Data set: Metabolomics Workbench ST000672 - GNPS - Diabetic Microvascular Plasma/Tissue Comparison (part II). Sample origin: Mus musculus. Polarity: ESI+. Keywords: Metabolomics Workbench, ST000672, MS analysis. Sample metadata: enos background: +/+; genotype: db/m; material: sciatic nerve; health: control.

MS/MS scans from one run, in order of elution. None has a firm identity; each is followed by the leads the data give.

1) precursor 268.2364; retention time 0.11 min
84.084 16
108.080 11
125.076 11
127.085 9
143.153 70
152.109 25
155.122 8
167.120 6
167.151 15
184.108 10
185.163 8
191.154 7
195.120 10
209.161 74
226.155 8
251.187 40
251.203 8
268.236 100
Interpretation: Formula: undetermined. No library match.

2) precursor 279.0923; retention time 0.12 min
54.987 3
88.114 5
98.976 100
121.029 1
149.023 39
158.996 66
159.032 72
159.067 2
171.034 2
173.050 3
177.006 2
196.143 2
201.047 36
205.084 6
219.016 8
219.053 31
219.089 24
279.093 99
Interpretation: Ion formula C18H16OP+; adduct and structure open. Much of the strong signal is not assigned to this ion.

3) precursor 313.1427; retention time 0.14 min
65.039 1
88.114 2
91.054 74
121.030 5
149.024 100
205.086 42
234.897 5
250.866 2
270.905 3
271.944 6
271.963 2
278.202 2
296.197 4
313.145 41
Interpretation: [M+H]+ of C19H20O4; probably Benzyl butyl phthalate, CCCCOC(=O)c1ccccc1C(=O)OCc1ccccc1 or a near isomer. Likely class: Benzene and substituted derivatives.
Assigned peaks: 91.054 = C7H7+; 149.024 = C8H5O3+; 205.086 = C12H13O3+; 313.145 = precursor
Candidates for C19H20O4 [M+H]+, with the chance of each: Benzyl butyl phthalate, CCCCOC(=O)c1ccccc1C(=O)OCc1ccccc1: 45%; not listed: 55%

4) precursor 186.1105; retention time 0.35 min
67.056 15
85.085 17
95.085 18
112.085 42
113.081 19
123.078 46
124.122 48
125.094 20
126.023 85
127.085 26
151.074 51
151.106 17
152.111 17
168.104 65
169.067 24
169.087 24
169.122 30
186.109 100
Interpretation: Ion formula probably C9H16NO3+. This spectrum alone may not be enough to confirm it.

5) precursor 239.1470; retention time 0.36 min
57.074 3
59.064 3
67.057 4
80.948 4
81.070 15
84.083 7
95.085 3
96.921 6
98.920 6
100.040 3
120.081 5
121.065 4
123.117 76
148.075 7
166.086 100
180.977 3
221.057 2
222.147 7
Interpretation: Fragments with one fitting formula: 123.117 C9H15+, 81.070 C6H9+. Formula: undetermined. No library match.

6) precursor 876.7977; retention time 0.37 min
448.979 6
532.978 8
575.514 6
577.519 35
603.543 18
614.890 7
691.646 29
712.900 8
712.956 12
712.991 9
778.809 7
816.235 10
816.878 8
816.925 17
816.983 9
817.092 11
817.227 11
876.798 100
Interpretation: Ion formula probably C55H106NO6+.

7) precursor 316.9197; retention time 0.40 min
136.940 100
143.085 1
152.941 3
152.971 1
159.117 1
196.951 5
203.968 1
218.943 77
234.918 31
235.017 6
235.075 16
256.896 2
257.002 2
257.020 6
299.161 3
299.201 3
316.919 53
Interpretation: Reads as salt cluster ion (C4H9O8PNaK2+).

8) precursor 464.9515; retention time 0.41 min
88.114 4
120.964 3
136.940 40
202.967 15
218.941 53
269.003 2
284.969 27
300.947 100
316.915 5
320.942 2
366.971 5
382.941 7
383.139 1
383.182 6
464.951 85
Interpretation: Likely inorganic or metal-containing ion.

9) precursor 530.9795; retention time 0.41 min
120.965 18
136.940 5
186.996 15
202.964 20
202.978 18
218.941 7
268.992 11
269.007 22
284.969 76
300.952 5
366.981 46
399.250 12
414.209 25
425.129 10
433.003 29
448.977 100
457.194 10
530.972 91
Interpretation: Likely inorganic or metal-containing ion.

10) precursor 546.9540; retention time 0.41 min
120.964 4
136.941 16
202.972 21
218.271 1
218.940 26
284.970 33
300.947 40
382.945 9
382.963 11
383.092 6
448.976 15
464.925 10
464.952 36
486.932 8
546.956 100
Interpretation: Likely inorganic or metal-containing ion.

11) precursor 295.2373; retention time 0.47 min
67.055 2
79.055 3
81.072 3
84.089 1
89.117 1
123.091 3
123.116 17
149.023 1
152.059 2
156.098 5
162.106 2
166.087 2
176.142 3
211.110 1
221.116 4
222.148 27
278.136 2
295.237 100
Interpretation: Ranked ion formulas (unconfirmed): C17H31N2O2+ (49% of fragment height). If C17H31N2O2+: peaks explained: 222.148 C13H20NO2+, 176.142 C12H18N+, 166.087 C9H12NO2+, 123.116 C9H15+, 123.091 C7H11N2+, 79.055 C6H7+, 67.055 C5H7+. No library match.

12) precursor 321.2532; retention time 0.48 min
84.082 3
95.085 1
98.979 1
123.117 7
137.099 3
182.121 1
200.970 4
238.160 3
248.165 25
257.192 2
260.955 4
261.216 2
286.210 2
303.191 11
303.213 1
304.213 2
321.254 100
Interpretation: C19H33N2O2+; most likely C19H32N2O2 as [M+H]+. No structure assigned.
Assigned peaks: 95.085 = C7H11+; 123.117 = C9H15+; 248.165 = C15H22NO2+; 321.254 = precursor
Candidates for C19H32N2O2 [M+H]+, with the chance of each: Camylofin, CCN(CC)CCNC(C(=O)OCCC(C)C)c1ccccc1: 23%; CC1(C)CC(NC(=O)C23CCC(C2)C(C)(C)C3=O)CC(C)(C)N1: 5%; CC1(C)CC(NC(=O)C2CC3CCCC(C2)C3=O)CC(C)(C)N1: 4%; not listed: 68%

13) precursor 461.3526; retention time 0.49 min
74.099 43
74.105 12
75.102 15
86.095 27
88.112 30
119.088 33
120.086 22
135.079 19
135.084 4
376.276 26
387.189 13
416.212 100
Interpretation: Fragments with one fitting formula: 88.112 C5H14N+, 86.095 C5H12N+. Often a marker: 86.095 (leucine or isoleucine immonium); isomers are possible. Formula: undetermined. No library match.

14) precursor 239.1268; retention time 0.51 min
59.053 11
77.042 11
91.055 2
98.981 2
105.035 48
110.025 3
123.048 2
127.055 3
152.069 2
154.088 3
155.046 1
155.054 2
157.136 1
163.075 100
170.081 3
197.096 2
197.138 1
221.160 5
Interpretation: C13H19O4+; most likely C13H18O4 as [M+H]+. No structure assigned. This scan alone may not settle the call.
Assigned peaks: 163.075 = C10H11O2+
Candidates for C13H18O4 [M+H]+, with the chance of each: 1-(2-hydroxypropoxy)propan-2-yl benzoate, CC(O)COCC(C)OC(=O)c1ccccc1: 16%; 1-(1-hydroxypropan-2-yloxy)propan-2-yl benzoate, CC(CO)OCC(C)OC(=O)c1ccccc1: 5%; 2-(2-hydroxypropoxy)propyl benzoate, CC(O)COC(C)COC(=O)c1ccccc1: 3%; 3-(3-hydroxypropoxy)propyl benzoate, O=C(OCCCOCCCO)c1ccccc1: 3%; not listed: 73%

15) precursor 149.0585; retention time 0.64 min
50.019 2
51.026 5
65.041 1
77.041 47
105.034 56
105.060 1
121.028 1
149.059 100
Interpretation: Ion formula probably C9H9O2+. May be an in-source fragment.
Assigned peaks: 105.034 = C7H5O+; 149.059 = precursor

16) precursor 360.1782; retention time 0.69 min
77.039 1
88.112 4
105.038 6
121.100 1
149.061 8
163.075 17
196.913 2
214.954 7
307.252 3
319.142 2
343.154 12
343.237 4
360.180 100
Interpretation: Mass differences fit NH3 to 343.154. Fragments with one fitting formula: 88.112 C5H14N+, 77.039 C6H5+. Formula: undetermined. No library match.

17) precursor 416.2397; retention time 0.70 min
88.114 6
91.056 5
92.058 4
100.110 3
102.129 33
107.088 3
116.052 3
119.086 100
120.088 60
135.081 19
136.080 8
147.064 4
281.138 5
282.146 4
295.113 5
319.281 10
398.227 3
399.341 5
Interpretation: Fragments with one fitting formula: 135.081 C9H11O+, 119.086 C9H11+. Formula: undetermined. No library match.

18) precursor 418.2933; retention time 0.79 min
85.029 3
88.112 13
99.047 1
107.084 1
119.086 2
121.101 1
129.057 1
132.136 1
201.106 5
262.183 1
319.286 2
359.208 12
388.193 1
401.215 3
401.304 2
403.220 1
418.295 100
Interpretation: Fragments with one fitting formula: 121.101 C9H13+, 119.086 C9H11+, 88.112 C5H14N+, 85.029 C4H5O2+. Formula: undetermined. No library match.

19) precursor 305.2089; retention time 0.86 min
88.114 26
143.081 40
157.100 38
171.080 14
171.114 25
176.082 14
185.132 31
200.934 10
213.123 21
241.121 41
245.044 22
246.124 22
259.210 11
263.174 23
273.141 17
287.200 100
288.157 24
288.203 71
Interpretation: Mass differences fit H2O to 287.200. Formula: undetermined. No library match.

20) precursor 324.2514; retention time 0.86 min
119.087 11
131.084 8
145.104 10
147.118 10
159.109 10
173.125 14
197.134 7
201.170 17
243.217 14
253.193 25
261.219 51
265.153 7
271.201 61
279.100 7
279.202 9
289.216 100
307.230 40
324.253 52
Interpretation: Ion formula C19H34NO3+; adduct and structure open.

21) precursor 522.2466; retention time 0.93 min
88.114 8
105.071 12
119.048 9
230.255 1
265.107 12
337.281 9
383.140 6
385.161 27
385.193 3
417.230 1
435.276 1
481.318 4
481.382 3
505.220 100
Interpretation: Mass differences fit NH3 to 505.220. Fragments with one fitting formula: 105.071 C8H9+. Ranked ion formulas (unconfirmed): C25H41NNaO7S+ (82% of fragment height). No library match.

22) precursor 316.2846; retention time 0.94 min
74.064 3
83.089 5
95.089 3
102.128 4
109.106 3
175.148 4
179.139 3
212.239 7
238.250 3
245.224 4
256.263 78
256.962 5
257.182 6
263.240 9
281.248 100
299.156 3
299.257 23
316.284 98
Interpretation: Mass differences fit H2O + NH3 to 281.248, C2H4O2 to 256.263. Ranked ion formulas (unconfirmed): C18H38NO3+ (45% of fragment height). If C18H38NO3+: fragment formulas: 299.257 C18H35O3+, 281.248 C18H33O2+, 256.263 C16H34NO+, 102.128 C6H16N+. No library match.

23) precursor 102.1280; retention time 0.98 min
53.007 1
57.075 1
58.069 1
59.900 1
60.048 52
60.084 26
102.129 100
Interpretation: Ion formula probably C6H16N+.

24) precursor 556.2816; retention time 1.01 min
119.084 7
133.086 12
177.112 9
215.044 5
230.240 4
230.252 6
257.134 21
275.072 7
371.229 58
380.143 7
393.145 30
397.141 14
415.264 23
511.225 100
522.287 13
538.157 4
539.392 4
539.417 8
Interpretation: Mass differences fit C2H7N to 511.225, C2H8NO4P to 415.264. Ranked ion formulas (unconfirmed): C31H43NO6P+ (78% of fragment height). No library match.

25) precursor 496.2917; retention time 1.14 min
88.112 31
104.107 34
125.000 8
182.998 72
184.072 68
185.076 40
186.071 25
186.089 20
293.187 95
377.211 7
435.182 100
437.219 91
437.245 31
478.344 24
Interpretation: Mass differences fit C3H9N to 437.219. Fragments with one fitting formula: 104.107 C5H14NO+, 88.112 C5H14N+. Often a marker: 104.107 (choline); isomers are possible. Formula: undetermined. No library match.
